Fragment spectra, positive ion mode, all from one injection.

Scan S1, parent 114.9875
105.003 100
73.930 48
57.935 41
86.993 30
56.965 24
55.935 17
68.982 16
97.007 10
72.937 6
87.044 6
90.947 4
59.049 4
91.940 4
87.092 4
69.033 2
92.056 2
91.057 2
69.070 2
Likely magnesium adduct ion: MgC2H3O4+. A better scan would help confirm this. (p = 0.82). Retention 76 s.

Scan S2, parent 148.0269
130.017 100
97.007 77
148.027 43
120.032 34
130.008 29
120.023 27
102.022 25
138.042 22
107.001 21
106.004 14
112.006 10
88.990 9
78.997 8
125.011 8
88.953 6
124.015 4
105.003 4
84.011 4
Tentative composition C4H7ClN3O+. This spectrum alone may not be enough to confirm it. Retention 76 s.

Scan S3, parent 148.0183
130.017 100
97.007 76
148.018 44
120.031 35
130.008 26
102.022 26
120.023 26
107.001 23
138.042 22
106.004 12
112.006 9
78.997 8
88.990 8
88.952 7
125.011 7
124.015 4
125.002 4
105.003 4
Losses from the precursor: H2O to 130.008, CO to 120.023. Retention 76 s.

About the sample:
Source: Homo sapiens
Material: breast milk
Method: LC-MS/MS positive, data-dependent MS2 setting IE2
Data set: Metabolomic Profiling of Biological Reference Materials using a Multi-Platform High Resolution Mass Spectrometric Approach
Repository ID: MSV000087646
